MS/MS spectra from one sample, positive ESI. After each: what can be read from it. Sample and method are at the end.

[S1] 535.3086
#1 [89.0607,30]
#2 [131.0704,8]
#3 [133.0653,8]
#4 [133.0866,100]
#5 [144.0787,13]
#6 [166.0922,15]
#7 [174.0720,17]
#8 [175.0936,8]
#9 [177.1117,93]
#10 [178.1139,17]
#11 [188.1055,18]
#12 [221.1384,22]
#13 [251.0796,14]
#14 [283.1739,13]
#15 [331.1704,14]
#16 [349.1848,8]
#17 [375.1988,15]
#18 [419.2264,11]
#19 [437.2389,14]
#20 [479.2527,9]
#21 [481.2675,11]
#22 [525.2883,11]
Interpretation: Low-mass fragments fit 133.0866 C6H13O3+, 89.0607 C4H9O2+. Elutes at 194 s.

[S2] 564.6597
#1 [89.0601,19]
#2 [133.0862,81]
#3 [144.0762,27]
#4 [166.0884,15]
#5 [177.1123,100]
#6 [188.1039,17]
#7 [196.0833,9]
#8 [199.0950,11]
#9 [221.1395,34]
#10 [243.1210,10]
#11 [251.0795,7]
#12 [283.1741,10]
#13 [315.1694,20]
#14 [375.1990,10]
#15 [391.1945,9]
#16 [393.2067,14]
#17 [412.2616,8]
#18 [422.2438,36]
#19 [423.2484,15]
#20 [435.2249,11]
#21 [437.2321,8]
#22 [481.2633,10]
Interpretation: Low-mass fragments fit 144.0762 C5H10N3O2+, 133.0862 C6H13O3+, 89.0601 C4H9O2+. Elutes at 198 s.

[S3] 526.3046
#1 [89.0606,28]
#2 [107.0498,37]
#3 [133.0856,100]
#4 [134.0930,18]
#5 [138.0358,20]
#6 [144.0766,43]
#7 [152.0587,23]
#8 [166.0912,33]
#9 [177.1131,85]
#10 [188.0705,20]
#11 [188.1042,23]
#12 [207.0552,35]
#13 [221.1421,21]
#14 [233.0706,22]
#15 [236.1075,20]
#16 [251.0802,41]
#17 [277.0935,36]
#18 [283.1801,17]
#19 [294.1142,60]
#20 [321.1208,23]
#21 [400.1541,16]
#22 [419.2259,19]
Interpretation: Low-mass fragments fit 144.0766 C5H10N3O2+, 107.0498 C7H7O+, 89.0606 C4H9O2+. Elutes at 191 s.

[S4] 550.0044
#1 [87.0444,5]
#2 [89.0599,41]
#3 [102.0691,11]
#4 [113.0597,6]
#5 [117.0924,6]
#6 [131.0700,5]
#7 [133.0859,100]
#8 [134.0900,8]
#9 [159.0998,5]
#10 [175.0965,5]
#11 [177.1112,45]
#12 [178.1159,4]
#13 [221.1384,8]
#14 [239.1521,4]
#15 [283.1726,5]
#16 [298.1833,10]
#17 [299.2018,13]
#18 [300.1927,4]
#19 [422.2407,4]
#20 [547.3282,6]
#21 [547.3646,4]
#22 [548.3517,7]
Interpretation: Low-mass fragments fit 89.0599 C4H9O2+, 87.0444 C4H7O2+. Elutes at 198 s.

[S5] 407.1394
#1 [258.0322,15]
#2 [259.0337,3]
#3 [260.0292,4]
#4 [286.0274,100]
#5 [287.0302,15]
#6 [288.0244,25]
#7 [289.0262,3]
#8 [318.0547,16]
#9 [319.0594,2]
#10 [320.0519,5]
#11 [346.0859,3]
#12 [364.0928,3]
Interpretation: C20H23ClN2O5, seen as [M+H]+; assigned to Amlodipine metabolite M9, CCOC(=O)c1c(COCCN)nc(C)c(C(=O)OC)c1-c1ccccc1Cl. Much of the strong signal is not assigned to this ion. Elutes at 185 s.

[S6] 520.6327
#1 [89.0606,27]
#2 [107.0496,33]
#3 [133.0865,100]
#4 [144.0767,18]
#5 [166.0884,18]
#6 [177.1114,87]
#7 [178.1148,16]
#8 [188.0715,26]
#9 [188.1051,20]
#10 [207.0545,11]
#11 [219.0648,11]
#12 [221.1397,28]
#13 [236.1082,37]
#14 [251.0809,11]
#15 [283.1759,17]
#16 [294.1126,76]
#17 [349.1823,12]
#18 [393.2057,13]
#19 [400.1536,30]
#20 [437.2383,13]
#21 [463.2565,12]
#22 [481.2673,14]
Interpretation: Low-mass fragments fit 133.0865 C6H13O3+, 107.0496 C7H7O+, 89.0606 C4H9O2+. Elutes at 191 s.

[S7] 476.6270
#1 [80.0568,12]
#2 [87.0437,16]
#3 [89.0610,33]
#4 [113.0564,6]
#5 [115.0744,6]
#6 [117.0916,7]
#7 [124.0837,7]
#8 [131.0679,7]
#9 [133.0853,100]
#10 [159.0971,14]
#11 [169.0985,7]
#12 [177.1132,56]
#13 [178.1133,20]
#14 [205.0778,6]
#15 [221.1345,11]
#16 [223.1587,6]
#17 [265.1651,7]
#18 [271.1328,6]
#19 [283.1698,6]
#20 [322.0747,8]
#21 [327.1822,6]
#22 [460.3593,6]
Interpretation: Low-mass fragments fit 117.0916 C6H13O2+, 87.0437 C4H7O2+. Elutes at 186 s.

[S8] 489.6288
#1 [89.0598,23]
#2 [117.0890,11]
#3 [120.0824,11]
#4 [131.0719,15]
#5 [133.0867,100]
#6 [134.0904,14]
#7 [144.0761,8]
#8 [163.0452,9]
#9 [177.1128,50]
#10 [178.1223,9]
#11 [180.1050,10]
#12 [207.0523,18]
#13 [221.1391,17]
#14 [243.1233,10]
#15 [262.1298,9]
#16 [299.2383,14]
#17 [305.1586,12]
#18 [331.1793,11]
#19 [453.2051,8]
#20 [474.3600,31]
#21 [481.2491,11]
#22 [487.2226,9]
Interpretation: Low-mass fragments fit 144.0761 C5H10N3O2+, 133.0867 C6H13O3+, 89.0598 C4H9O2+. Elutes at 188 s.

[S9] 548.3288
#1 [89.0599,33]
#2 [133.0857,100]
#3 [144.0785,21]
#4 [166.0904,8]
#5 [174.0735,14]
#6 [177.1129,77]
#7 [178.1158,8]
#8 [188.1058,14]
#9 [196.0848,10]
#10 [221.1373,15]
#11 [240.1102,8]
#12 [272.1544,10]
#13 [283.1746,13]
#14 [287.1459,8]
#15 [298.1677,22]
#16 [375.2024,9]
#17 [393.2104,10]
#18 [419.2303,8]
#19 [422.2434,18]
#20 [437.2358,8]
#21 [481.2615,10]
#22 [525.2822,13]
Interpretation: Low-mass fragments fit 89.0599 C4H9O2+. Elutes at 196 s.

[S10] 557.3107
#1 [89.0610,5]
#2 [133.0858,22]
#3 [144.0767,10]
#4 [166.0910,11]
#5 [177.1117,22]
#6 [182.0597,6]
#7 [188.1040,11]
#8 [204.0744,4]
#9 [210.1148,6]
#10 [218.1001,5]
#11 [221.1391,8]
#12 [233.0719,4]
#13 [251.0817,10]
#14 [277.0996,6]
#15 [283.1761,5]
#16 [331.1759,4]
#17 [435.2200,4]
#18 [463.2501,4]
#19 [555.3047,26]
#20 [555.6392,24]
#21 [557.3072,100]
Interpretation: Tentative composition C30H46NaO8+. Elutes at 195 s.

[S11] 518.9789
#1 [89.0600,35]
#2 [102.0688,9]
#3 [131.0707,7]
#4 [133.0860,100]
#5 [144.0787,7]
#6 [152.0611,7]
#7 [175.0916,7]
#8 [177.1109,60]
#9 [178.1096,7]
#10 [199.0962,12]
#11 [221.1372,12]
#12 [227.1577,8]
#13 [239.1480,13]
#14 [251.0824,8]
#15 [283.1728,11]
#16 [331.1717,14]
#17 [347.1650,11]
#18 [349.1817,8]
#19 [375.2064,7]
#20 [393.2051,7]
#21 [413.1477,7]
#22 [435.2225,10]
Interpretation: Low-mass fragments fit 131.0707 C6H11O3+, 89.0600 C4H9O2+. Elutes at 193 s.

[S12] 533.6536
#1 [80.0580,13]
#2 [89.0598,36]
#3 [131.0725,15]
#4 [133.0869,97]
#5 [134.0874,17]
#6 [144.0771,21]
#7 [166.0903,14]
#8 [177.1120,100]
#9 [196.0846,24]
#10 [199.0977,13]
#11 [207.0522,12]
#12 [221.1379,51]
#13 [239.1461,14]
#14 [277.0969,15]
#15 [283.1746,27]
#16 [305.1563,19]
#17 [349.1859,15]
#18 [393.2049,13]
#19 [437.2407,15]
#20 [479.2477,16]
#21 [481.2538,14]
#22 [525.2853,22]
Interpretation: Low-mass fragments fit 133.0869 C6H13O3+, 89.0598 C4H9O2+. Elutes at 194 s.

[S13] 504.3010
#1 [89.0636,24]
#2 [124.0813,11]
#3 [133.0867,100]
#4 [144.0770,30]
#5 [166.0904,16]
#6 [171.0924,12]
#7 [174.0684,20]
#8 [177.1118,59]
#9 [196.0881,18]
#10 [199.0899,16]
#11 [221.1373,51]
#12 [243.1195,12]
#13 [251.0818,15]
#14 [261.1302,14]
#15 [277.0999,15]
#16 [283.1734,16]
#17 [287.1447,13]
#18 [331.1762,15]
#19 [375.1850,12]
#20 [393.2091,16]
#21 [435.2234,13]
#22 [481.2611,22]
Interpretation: Tentative composition C21H46NO12+. This scan alone may not settle the call. Elutes at 190 s.

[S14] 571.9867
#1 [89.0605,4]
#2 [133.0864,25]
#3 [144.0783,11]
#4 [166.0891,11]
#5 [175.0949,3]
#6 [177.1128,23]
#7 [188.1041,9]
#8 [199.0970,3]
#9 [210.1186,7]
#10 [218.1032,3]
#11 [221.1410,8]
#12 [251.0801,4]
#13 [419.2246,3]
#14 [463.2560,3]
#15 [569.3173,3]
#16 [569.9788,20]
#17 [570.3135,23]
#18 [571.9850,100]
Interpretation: Low-mass fragments fit 133.0864 C6H13O3+, 89.0605 C4H9O2+. Elutes at 198 s.

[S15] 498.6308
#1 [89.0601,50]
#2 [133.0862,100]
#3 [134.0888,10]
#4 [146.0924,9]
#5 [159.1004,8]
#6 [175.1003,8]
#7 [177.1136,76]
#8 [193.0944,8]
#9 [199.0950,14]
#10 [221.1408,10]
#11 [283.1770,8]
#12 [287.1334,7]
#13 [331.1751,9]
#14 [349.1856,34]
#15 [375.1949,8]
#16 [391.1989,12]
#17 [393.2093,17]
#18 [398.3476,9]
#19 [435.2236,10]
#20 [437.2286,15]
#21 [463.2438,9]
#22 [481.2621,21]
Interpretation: Low-mass fragments fit 89.0601 C4H9O2+. Elutes at 190 s.

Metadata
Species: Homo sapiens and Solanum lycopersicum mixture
Instrument: maXis
Sample metadata: serum percent: 0; material: mixture of human serum (NIST SRM 1950), human fecal extracts and tomato seedling extract; extract: 70/30 methanol/water, SPE Oasis HLB
Project: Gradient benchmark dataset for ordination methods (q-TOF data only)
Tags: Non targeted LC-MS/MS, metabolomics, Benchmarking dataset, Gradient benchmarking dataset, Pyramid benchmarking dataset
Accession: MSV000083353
